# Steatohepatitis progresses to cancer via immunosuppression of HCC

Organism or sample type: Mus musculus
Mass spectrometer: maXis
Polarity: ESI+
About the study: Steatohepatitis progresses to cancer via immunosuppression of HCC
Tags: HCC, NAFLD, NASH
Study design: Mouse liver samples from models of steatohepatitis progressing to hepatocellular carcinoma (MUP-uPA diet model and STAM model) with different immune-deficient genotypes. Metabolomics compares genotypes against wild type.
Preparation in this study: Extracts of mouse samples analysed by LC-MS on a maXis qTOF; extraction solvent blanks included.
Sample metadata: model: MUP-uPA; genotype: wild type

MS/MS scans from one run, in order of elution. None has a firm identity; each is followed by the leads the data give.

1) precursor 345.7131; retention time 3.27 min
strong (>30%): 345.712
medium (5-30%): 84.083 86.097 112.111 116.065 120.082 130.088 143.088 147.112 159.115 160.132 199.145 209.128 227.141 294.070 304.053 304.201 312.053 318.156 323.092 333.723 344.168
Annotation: Low-mass fragments fit 86.097 C5H12N+. Commonly read as 86.097 (leucine or isoleucine immonium), though other structures fit.

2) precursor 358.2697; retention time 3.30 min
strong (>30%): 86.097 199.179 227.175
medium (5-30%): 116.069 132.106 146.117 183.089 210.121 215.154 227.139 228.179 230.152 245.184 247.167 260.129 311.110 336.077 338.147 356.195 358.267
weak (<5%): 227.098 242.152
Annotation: Ion formula C18H36N3O4+; adduct and structure open. This scan alone may not settle the call.

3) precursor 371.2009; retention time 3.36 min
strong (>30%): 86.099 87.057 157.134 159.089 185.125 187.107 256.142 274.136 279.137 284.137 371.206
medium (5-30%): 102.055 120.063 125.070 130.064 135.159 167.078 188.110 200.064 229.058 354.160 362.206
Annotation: Low-mass fragments fit 157.134 C8H17N2O+, 102.055 C4H8NO2+.

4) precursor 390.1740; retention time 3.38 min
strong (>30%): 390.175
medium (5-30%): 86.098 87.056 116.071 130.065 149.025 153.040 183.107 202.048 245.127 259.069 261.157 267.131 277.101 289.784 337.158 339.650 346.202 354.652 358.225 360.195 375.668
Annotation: Ion formula probably C17H28NO9+. The call may need more than this one scan.

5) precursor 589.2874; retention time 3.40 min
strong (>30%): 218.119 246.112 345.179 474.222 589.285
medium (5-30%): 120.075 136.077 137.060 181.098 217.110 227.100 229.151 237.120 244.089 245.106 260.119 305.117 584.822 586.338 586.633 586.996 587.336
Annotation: C29H41N4O9+; most likely C29H40N4O9 as [M+H]+. No structure assigned. This scan alone may not settle the call. Confidence 0.82.
Peak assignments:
137.060 C8H9O2+
181.098 C9H13N2O2+
217.110 C13H15NO2+•
237.120 C7H17N4O5+
245.106 C17H13N2+
246.112 C14H16NO3+
260.119 C19H16O+•
305.117 C20H17O3+
345.179 C19H25N2O4+
474.222 C24H32N3O7+ loss of C5H9NO2
589.285 precursor

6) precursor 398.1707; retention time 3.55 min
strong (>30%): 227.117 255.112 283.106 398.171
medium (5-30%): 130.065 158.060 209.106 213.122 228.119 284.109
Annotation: C21H24N3O5+; most likely C21H23N3O5 as [M+H]+. No structure assigned. Confidence 0.84.
Peak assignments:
130.065 C9H8N+
158.060 C10H8NO+
213.122 C10H17N2O3+ loss of C11H7NO2
227.117 C14H15N2O+ loss of C7H9NO4
255.112 C15H15N2O2+ loss of C6H9NO3
398.171 precursor
Candidates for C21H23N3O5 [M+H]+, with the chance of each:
O=C(Cc1c[nH]c2ccccc12)C(=O)N1CCCC1C(=O)N1CCCC1C(=O)O (in silico): 0.21
something else: 0.79

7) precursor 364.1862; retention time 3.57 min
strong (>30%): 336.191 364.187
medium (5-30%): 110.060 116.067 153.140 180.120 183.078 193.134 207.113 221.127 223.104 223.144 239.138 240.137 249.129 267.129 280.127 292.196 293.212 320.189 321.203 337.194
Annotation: Ion formula C18H26N3O5+; adduct and structure open. This scan alone may not settle the call. Confidence 0.90.
Peak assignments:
110.060 C6H8NO+
183.078 C11H9N3+•
193.134 C11H17N2O+ loss of C7H9NO4
207.113 C11H15N2O2+ loss of C7H11NO3
223.144 C12H19N2O2+ loss of C6H7NO3
239.138 C12H19N2O3+ loss of C6H7NO2
240.137 C16H18NO+ loss of C2H8N2O4
280.127 C13H18N3O4+ loss of C5H8O
336.191 C17H26N3O4+ loss of CO
364.187 precursor

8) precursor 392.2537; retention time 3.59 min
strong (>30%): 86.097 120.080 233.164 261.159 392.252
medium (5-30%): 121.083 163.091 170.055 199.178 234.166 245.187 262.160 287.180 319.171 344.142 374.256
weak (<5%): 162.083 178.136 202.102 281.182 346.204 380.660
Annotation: Tentatively Phe-Leu-Leu, CC(C)CC(NC(=O)C(CC(C)C)NC(=O)C(N)Cc1ccccc1)C(=O)O or a related isomer (C21H33N3O4, [M+H]+). This scan alone may not settle the call. Confidence 0.50.
Peak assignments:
120.080 C8H10N+
233.164 C14H21N2O+ loss of C7H13NO3
245.187 C15H23N3+•
261.159 C15H21N2O2+ loss of C6H13NO2
392.252 precursor
Candidates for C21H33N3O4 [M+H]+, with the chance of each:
Phe-Leu-Leu, CC(C)CC(NC(=O)C(CC(C)C)NC(=O)C(N)Cc1ccccc1)C(=O)O: 0.08
Phe-Ile-Leu, CCC(C)C(NC(=O)C(N)Cc1ccccc1)C(=O)NC(CC(C)C)C(=O)O: 0.04
Leu-Leu-Phe, CC(C)CC(N)C(=O)NC(CC(C)C)C(=O)NC(Cc1ccccc1)C(=O)O: 0.04
something else: 0.84

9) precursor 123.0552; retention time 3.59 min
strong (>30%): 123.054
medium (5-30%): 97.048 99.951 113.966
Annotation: C6H7N2O+; most likely C6H6N2O as [M+H]+. No structure assigned.

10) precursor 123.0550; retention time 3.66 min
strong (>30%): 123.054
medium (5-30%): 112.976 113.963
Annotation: Ion formula C6H7N2O+; adduct and structure open. This scan alone may not settle the call.

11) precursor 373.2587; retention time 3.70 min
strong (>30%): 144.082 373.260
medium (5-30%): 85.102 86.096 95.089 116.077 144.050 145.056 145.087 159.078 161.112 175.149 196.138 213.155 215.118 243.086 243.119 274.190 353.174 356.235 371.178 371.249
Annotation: Ion formula C21H33N4O2+; adduct and structure open. This scan alone may not settle the call.

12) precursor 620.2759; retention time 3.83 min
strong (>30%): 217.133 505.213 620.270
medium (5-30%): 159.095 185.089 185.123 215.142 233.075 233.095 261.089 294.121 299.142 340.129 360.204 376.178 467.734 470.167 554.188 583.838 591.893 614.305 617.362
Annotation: C29H42N5O8S+; most likely C29H41N5O8S as [M+H]+. No structure assigned. This scan alone may not settle the call. Confidence 0.78.
Peak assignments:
159.095 C7H15N2S+
215.142 C15H19O+
217.133 C13H17N2O+
294.121 C9H20N5O4S+
505.213 C24H33N4O6S+ loss of C5H9NO2
620.270 precursor
Candidates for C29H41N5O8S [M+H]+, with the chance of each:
CSCCC(NC(=O)C(N)CCC(=O)O)C(=O)N1CCCC1C(=O)NC(Cc1ccccc1)C(=O)N1CCCC1C(=O)O (in silico): 0.16
something else: 0.84

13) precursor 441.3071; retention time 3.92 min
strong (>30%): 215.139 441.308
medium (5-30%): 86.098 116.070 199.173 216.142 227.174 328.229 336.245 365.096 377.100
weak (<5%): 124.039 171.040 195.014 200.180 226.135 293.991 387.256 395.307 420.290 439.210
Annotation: Ion formula probably C22H41N4O5+. Confidence 0.59.
Peak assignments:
116.070 C5H10NO2+
124.039 C6H6NO2+
171.040 C6H7N2O4+
215.139 C10H19N2O3+
441.308 precursor

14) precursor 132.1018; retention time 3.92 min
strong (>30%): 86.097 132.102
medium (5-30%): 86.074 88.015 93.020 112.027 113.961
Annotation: Ion formula C6H14NO2+; adduct and structure open. This scan alone may not settle the call.

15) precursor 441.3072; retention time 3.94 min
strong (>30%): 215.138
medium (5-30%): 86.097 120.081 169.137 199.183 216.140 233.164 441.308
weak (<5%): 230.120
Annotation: Ion formula probably C22H41N4O5+. This scan alone may not settle the call. Confidence 0.81.
Peak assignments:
86.097 C5H12N+
120.081 C8H10N+
215.138 C10H19N2O3+
233.164 C14H21N2O+
441.308 precursor
